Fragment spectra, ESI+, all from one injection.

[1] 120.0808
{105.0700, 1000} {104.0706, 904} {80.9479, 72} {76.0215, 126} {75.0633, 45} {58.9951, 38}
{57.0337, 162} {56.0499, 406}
Tentative composition C8H10N+. Possibly formed in the source. Retention 392 s.

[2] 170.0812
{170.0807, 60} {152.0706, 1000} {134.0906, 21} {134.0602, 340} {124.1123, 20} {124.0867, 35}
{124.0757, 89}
[M+H]+ of C8H11NO3; best candidate, uncertain: pyridoxine, Cc1ncc(CO)c(CO)c1O. Class: Pyridines and derivatives. Retention 394 s.
Fragment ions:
- m/z 170.0807 C8H12NO3+ precursor
- m/z 152.0706 C8H10NO2+
- m/z 134.0602 C8H8NO+
- m/z 124.0757 C7H10NO+
Ranked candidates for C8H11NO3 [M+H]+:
- pyridoxine, Cc1ncc(CO)c(CO)c1O (0.57)
- something else (0.43)

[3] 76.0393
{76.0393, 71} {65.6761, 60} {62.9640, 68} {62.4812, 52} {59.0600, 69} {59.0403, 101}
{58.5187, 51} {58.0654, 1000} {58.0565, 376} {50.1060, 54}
Tentative composition C2H6NO2+. Some main peaks are unassigned, so the spectrum may be mixed. Retention 400 s.

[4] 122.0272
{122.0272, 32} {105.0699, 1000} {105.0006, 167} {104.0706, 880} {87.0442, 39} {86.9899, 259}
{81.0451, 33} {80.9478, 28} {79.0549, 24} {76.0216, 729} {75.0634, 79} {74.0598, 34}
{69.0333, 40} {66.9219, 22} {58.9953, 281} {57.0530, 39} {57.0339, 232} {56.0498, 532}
Composition C3H8NO2S+; not identified further. Class: Carboxylic acids and derivatives. Retention 402 s.
Fragment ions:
- m/z 122.0272 C3H8NO2S+ precursor
- m/z 105.0006 C3H5O2S+
- m/z 86.9899 C3H3OS+
- m/z 76.0216 C2H6NS+
- m/z 58.9953 C2H3S+
- m/z 57.0339 C3H5O+
- m/z 56.0498 C3H6N+

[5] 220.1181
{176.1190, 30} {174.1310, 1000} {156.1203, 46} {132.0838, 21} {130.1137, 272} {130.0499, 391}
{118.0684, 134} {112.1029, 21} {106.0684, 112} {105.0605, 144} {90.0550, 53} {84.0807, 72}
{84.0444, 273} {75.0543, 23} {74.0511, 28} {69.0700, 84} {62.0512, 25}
Composition C9H18NO5+; not identified further. Some main peaks are unassigned, so the spectrum may be mixed. Retention 404 s.

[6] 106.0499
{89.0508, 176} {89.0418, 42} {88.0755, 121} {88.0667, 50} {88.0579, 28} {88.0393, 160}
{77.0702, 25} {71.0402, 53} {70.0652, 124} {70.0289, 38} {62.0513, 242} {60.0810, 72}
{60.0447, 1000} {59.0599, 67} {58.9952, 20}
[M+H]+ of C3H7NO3, probably SERINE, NC(CO)C(=O)O. Class: Carboxylic acids and derivatives. Retention 404 s.
Fragment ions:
- m/z 88.0393 C3H6NO2+
- m/z 60.0447 C2H6NO+
Ranked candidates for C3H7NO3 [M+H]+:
- SERINE, NC(CO)C(=O)O (0.72)
- something else (0.28)

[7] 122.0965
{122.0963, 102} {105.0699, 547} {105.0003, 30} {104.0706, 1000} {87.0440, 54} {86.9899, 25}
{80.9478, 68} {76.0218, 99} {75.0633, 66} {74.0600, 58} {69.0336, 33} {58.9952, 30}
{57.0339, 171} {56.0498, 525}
Composition C8H12N+; not identified further. Retention 408 s.

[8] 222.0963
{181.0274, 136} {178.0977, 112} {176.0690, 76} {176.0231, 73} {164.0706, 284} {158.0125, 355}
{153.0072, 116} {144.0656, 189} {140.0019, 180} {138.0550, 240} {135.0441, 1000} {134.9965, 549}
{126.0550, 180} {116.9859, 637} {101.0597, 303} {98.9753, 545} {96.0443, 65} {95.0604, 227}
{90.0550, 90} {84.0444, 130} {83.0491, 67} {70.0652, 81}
By mass alone: 144.0656 C6H10NO3+, 101.0597 C5H9O2+, 96.0443 C5H6NO+, 95.0604 C5H7N2+, 90.0550 C3H8NO2+, 84.0444 C4H6NO+, 83.0491 C5H7O+, 70.0652 C4H8N+. Formula: undetermined. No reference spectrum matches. Retention 410 s.

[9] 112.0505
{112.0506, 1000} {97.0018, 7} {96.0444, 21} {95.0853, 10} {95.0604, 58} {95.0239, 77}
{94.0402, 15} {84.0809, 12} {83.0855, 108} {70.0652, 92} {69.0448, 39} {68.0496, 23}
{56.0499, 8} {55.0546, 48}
Likely formula C4H5N3O ([M+H]+, ion C4H6N3O+). Retention 411 s.

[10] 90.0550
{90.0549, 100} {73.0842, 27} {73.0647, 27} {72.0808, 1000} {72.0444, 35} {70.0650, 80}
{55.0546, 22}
Composition C3H8NO2+; not identified further. Some main peaks are unassigned, so the spectrum may be mixed. Retention 417 s.

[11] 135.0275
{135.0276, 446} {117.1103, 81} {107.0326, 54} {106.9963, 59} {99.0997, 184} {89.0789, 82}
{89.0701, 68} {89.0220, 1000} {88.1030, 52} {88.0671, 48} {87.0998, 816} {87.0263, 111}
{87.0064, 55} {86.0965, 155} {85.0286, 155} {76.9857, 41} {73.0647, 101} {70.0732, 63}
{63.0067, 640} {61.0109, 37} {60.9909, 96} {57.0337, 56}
Mass differences fit CH2O2 to 89.0220. By mass alone: 85.0286 C4H5O2+, 57.0337 C3H5O+. Formula: undetermined. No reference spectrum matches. Retention 419 s.

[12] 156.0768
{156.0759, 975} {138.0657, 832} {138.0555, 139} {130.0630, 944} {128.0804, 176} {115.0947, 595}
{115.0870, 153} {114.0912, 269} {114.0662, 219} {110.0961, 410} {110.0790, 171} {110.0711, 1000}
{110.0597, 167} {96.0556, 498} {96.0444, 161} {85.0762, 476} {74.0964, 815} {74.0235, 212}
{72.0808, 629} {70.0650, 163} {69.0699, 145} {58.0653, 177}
[M+H]+ of C6H9N3O2; a weak lead is histidine, NC(Cc1c[nH]cn1)C(=O)O or something close to it. Retention 423 s.
Fragment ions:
- m/z 156.0759 C6H10N3O2+ precursor
- m/z 138.0657 C6H8N3O+
- m/z 114.0662 C4H8N3O+
- m/z 110.0711 C5H8N3+
- m/z 96.0556 C4H6N3+
- m/z 96.0444 C5H6NO+
- m/z 85.0762 C4H9N2+
- m/z 74.0235 C2H4NO2+
- m/z 72.0808 C4H10N+
- m/z 70.0650 C4H8N+
- m/z 69.0699 C5H9+
- m/z 58.0653 C3H8N+
Ranked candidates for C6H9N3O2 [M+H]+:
- histidine, NC(Cc1c[nH]cn1)C(=O)O (0.43)
- NC(Cc1cn2n1C2)C(=O)O (0.04)
- something else (0.53)

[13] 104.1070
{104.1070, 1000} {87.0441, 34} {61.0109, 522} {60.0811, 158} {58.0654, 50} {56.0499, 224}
Composition C5H14NO+; not identified further. Retention 425 s.

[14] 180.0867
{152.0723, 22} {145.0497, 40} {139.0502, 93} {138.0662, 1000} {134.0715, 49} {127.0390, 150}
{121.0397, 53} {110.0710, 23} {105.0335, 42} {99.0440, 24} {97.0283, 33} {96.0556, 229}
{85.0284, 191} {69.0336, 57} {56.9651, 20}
Composition C6H14NO5+; not identified further. Some main peaks are unassigned, so the spectrum may be mixed. Retention 425 s.

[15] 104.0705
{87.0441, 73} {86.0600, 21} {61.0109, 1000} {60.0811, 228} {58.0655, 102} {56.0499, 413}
Likely formula C4H9NO2 ([M+H]+, ion C4H10NO2+). Retention 427 s.

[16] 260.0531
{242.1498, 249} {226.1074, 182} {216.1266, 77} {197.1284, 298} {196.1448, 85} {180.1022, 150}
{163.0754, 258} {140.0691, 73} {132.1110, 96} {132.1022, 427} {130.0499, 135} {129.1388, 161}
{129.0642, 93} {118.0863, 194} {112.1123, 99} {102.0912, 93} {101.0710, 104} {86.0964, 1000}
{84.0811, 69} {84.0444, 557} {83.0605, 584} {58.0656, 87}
By mass alone: 130.0499 C5H8NO3+, 118.0863 C5H12NO2+, 102.0912 C5H12NO+, 101.0710 C4H9N2O+, 84.0444 C4H6NO+, 83.0605 C4H7N2+, 58.0656 C3H8N+. Possible markers: 84.0444 (glutamate or glutamine fragment). Formula: undetermined. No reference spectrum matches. Retention 429 s.

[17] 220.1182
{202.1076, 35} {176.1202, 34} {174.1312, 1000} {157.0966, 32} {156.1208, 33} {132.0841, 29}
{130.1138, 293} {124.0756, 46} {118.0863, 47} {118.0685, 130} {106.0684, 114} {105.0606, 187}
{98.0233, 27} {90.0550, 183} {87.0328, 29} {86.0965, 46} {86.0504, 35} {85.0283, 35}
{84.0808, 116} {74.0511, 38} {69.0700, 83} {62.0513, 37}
Composition C9H18NO5+; not identified further. Some main peaks are unassigned, so the spectrum may be mixed. Retention 429 s.

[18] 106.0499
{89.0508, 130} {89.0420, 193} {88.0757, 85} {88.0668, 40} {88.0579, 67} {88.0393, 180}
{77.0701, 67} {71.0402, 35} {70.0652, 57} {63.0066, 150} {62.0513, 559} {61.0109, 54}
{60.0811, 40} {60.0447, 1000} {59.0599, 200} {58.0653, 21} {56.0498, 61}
[M+H]+ of C3H7NO3, probably SERINE, NC(CO)C(=O)O. Retention 435 s.

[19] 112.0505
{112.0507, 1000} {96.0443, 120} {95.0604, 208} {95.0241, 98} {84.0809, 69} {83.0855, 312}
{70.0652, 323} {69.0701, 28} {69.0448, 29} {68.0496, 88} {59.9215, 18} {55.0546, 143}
Likely formula C4H5N3O ([M+H]+, ion C4H6N3O+). Retention 439 s.

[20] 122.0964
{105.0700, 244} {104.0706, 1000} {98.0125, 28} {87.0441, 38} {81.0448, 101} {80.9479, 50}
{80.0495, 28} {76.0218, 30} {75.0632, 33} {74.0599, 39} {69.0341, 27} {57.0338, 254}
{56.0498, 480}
Composition C8H12N+; not identified further. Retention 439 s.

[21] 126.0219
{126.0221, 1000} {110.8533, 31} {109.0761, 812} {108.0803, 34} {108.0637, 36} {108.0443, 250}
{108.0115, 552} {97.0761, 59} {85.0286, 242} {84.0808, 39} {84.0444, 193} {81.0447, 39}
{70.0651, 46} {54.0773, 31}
Composition C2H8NO3S+; not identified further. Retention 443 s.

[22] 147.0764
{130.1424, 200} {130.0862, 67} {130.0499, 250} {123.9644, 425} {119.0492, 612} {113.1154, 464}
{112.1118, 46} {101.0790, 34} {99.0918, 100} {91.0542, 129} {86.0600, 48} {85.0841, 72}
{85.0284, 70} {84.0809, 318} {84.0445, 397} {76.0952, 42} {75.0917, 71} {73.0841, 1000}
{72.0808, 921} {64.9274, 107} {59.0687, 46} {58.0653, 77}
Composition C5H11N2O3+; not identified further. Some main peaks are unassigned, so the spectrum may be mixed. Retention 444 s.

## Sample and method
Organism: Mus musculus
Acquired on: Q Exactive
This injection: material: bone marrow-derived macrophages; method: Q Exactive; 13C6-glucose labelling
Project: Hexokinase BMDM Metabolomics fully labeled carbon glucose
Keywords: Hexokinase
